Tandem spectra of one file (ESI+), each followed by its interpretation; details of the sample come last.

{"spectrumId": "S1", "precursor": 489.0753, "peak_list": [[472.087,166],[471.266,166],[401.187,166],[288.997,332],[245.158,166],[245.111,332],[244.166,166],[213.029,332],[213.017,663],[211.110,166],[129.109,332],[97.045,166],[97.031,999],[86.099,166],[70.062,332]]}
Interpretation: Tentative composition C12H27O16P2+. This ion alone may not settle the call. The spectrum may be mixed. Elutes at 7.2 min.

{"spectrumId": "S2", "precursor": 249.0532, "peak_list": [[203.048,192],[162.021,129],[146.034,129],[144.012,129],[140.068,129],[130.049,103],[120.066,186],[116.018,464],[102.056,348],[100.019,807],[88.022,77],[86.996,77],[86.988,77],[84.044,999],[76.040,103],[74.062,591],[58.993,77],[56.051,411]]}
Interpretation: Tentative composition C8H13N2O5S+. This scan alone may not settle the call. The spectrum may be mixed. Elutes at 7.1 min.
Chance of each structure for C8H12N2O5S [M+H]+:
  CC1(C(=O)O)NC(C(=O)NCC(=O)O)CS1 (in silico), p=6%
  CC(N)C(=O)C1(C(=O)O)NC(C(=O)O)CS1, p=3%
  O=C(O)CNC(=O)C1CSCC(C(=O)O)N1 (in silico), p=3%
  O=C1NC(C(=O)NC(CCO)C(=O)O)CS1, p=3%
  none of these, p=85%
Fragment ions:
  203.048 C7H11N2O3S+ (loss of CH2O2)
  162.021 C5H8NO3S+ (loss of C3H5NO2)
  144.012 C5H6NO2S+
  130.049 C5H8NO3+
  120.066 C4H10NO3+
  116.018 C4H6NOS+
  102.056 C4H8NO2+
  88.022 C3H6NS+
  84.044 C4H6NO+
  76.040 C2H6NO2+

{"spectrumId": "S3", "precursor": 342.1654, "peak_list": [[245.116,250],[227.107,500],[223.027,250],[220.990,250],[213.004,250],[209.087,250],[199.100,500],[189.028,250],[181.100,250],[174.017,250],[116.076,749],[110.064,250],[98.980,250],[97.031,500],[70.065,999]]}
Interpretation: Tentative composition C15H24N3O6+. This scan alone may not settle the call. The spectrum may be mixed. Elutes at 7.2 min.
Chance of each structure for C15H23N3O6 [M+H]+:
  Pro-Glu-Pro, O=C(O)CCC(NC(=O)C1CCCN1)C(=O)N1CCCC1C(=O)O, p=11%
  Pro-Pro-Glu, O=C(O)CCC(NC(=O)C1CCCN1C(=O)C1CCCN1)C(=O)O, p=4%
  none of these, p=85%
Fragment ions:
  181.100 C14H13+
  70.065 C4H8N+

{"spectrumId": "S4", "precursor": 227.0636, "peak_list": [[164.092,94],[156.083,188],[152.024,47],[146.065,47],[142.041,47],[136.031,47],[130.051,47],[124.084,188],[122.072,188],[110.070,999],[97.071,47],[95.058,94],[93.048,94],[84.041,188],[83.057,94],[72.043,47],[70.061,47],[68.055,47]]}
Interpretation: [M+Na]+ of C7H12N2O5, probably Glutamylglycine, NC(CCC(=O)NCC(=O)O)C(=O)O. This ion alone may not settle the call. Elutes at 7.1 min.
Fragment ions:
  130.051 C5H8NO3+ (loss of C2H4NNaO2)
  95.058 C3H8N2Na+
  84.041 C2H7NNaO+
  83.057 C2H8N2Na+

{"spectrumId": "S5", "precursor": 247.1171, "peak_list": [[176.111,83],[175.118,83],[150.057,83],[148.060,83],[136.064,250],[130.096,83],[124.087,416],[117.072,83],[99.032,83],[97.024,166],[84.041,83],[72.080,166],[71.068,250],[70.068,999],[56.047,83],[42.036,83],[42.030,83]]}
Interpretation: Small ions: 72.080 C4H10N+. The spectrum may be mixed. Elutes at 7.1 min.

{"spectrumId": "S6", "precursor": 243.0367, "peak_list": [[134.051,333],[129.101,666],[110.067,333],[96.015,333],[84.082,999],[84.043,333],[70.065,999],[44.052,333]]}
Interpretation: [M+K]+ of C7H12N2O5, probably Glutamylglycine, NC(CCC(=O)NCC(=O)O)C(=O)O. Class: Carboxylic acids and derivatives. This ion alone may not settle the call. Elutes at 7.1 min.
Fragment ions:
  84.082 C5H10N+
  84.043 C4H6NO+
  70.065 C4H8N+

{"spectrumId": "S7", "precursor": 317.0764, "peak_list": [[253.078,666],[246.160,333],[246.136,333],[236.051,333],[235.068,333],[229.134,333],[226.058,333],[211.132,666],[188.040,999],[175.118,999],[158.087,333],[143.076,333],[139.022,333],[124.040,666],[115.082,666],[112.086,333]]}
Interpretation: Tentative composition C10H18N2NaO6S+. Class: Carboxylic acids and derivatives. This ion alone may not settle the call. The spectrum may be mixed. Elutes at 7.1 min.
Fragment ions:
  253.078 C9H14N2NaO5+ (loss of CH4OS)
  124.040 C6H6NO2+

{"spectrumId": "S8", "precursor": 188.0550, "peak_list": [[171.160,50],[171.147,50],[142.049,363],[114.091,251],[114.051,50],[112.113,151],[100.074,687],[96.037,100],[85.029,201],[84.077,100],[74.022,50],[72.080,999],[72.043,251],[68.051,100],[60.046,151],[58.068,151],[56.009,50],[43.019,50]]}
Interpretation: Ion formula C7H10NO5+; adduct and structure open. Elutes at 7.1 min.

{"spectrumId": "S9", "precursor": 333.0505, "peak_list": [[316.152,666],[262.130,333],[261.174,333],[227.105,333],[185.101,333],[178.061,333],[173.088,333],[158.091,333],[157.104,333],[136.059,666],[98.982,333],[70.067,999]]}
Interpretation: Tentative composition C10H18KN2O6S+. This ion alone may not settle the call. Elutes at 7.1 min.

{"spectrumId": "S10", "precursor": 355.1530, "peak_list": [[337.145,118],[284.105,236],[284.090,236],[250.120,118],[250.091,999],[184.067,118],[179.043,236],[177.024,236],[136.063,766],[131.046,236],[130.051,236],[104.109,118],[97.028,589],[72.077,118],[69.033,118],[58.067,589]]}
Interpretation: Tentatively S-Adenosylmethioninamine, C[S+](CCCN)CC1OC(n2cnc3c(N)ncnc32)C(O)C1O (C14H23N6O3S, [M]+). Class: 5'-deoxyribonucleosides. Elutes at 7.1 min.
Chance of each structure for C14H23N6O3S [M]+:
  S-Adenosylmethioninamine, C[S+](CCCN)CC1OC(n2cnc3c(N)ncnc32)C(O)C1O, p=55%
  none of these, p=45%
Fragment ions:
  337.145 C14H21N6O2S+ (loss of H2O)
  284.105 C12H18N3O3S+ (loss of C2H5N3)
  130.051 C5H8NO3+
  97.028 C5H5O2+
  69.033 C4H5O+

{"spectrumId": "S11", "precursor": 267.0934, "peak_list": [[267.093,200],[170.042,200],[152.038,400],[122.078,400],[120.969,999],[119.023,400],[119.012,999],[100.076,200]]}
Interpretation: Tentatively Prolylglutamic acid, O=C(O)CCC(NC(=O)C1CCCN1)C(=O)O or a related isomer (C10H16N2O5, [M+Na]+). This ion alone may not settle the call. The spectrum may be mixed. Elutes at 7.1 min.
Fragment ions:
  267.093 C10H16N2NaO5+ precursor
  170.042 C5H9NNaO4+ (loss of C5H7NO)
  100.076 C5H10NO+

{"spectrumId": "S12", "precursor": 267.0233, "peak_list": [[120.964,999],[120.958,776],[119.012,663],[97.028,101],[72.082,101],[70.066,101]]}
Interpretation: Neutral losses: C6H10O4 to 120.964. Elutes at 7.2 min.

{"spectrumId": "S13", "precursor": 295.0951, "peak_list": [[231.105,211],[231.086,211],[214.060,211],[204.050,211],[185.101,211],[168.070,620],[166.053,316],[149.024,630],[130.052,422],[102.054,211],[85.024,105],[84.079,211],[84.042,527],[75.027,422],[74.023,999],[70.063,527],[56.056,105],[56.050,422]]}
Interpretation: Tentative composition C10H19N2O6S+. Class: Carboxylic acids and derivatives. Elutes at 7.1 min.
Chance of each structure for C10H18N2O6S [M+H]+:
  C[S+]([O-])CCC(NC(=O)C(N)CCC(=O)O)C(=O)O, p=30%
  gamma-Glutamyl-methionine sulfoxide, C[S+]([O-])CCC(NC(=O)CCC(N)C(=O)O)C(=O)O, p=28%
  none of these, p=42%
Fragment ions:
  231.086 C10H15O6+ (loss of H4N2S)
  204.050 C7H10NO6+ (loss of C3H9NS)
  166.053 C5H12NO3S+
  149.024 C8H5O3+
  102.054 C4H8NO2+
  84.079 C5H10N+
  74.023 C2H4NO2+
  56.050 C3H6N+

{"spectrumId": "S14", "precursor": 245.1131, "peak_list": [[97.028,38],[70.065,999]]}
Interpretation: Tentatively Prolylglutamic acid, O=C(O)CCC(NC(=O)C1CCCN1)C(=O)O or a related isomer (C10H16N2O5, [M+H]+). Elutes at 7.1 min.
Chance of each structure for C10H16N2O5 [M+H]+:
  Prolylglutamic acid, O=C(O)CCC(NC(=O)C1CCCN1)C(=O)O, p=62%
  none of these, p=38%
Fragment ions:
  70.065 C4H8N+

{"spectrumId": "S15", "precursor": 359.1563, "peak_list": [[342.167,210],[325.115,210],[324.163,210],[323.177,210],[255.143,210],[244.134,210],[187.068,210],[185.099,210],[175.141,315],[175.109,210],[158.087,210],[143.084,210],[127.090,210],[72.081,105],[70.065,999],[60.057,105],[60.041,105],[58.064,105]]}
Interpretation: Tentative composition C14H23N4O7+. This spectrum alone may not be enough to confirm it. The spectrum may be mixed. Elutes at 7.1 min.

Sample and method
Organism or sample type: Homo sapiens
MS platform: ABI Sciex 6600 TripleTOF
Study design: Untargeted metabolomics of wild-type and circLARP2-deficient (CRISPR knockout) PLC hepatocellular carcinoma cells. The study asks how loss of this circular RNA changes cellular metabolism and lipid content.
Genotype: wild type
Strain: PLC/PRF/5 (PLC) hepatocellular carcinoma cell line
Material: Cultured cells
Sample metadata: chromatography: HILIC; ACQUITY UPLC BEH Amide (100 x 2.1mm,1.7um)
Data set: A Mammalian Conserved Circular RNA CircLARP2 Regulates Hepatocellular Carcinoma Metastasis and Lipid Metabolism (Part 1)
